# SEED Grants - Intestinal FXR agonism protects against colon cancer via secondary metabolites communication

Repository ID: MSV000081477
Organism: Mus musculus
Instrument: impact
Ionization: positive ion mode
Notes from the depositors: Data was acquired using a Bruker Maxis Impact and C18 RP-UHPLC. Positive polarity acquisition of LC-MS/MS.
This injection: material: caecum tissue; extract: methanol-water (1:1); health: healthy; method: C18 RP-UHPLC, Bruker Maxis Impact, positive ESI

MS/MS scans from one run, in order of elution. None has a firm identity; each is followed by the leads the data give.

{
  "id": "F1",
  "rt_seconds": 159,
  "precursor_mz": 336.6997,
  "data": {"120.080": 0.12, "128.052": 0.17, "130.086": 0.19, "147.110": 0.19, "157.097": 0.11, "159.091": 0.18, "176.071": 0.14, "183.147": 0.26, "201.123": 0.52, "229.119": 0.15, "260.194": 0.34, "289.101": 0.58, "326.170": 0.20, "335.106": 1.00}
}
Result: No formula scored well. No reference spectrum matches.

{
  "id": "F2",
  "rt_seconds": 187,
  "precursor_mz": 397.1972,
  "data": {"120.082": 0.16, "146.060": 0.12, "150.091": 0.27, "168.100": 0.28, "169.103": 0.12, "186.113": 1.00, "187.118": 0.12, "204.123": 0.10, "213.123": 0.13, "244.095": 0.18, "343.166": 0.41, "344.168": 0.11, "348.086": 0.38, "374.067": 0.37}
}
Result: Losses from the precursor: 3 H2O to 343.166. Small ions: 150.091 C9H12NO+. No formula scored well. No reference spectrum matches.

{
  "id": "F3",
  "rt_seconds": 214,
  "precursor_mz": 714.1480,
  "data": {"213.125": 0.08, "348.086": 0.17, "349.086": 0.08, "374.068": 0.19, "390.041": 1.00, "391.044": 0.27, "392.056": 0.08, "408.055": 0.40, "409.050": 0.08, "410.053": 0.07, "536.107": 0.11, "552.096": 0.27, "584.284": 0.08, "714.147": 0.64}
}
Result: Losses from the precursor: C6H10O5 to 552.096, C12H20O10 to 390.041. No formula scored well. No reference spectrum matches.

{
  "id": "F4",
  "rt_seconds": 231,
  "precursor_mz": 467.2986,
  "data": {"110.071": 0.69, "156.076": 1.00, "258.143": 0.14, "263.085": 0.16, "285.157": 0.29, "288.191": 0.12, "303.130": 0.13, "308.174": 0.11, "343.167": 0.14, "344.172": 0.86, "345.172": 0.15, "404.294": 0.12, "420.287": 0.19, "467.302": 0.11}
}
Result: Small ions: 156.076 C6H10N3O2+, 110.071 C5H8N3+. No formula scored well. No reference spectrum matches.

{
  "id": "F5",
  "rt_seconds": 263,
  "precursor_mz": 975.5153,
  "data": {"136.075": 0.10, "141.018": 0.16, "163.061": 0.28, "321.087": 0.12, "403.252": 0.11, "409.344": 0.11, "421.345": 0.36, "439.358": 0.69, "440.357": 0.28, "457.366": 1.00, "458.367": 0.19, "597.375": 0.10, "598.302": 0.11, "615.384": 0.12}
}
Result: C48H79O20+; most likely C48H78O20 as [M+H]+. No structure assigned.
Assigned peaks: 457.366 = C30H49O3+ | 439.358 = C30H47O2+ | 421.345 = C30H45O+ | 141.018 = C6H5O4+

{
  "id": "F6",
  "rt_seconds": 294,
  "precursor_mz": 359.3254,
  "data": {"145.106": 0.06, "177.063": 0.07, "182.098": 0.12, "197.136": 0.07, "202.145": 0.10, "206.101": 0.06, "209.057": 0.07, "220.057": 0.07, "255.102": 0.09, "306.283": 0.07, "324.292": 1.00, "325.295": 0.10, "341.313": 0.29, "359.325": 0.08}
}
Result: Best ion formula, uncertain: C20H43N2O3+. This scan alone may not settle the call.

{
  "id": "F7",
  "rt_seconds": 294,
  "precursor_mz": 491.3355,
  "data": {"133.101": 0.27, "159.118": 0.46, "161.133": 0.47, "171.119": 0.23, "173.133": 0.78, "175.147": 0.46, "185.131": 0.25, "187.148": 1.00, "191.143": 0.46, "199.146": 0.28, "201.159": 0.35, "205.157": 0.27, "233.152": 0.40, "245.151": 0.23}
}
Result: The ion is C29H47O6+.

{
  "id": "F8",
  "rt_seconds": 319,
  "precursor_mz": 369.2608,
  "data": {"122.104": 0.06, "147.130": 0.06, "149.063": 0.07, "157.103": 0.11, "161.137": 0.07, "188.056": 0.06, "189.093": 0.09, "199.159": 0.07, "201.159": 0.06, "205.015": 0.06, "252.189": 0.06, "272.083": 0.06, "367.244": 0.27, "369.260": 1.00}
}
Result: No formula scored well. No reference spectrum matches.

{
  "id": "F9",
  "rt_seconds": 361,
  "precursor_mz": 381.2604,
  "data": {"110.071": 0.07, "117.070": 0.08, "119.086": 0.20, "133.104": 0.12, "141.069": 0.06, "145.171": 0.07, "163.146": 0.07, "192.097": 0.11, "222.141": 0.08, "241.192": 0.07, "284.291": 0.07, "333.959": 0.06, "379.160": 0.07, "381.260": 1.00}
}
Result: Small ions: 141.069 C11H9+, 119.086 C9H11+, 117.070 C9H9+, 110.071 C5H8N3+. Formula candidates: C26H37S+ 0.10. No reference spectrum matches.

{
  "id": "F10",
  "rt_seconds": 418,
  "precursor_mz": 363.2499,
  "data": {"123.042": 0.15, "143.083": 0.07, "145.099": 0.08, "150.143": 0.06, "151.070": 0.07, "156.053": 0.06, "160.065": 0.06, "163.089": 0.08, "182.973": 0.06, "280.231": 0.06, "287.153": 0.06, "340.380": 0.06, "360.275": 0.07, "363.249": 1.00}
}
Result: Best ion formula, uncertain: C20H36NaO4+.
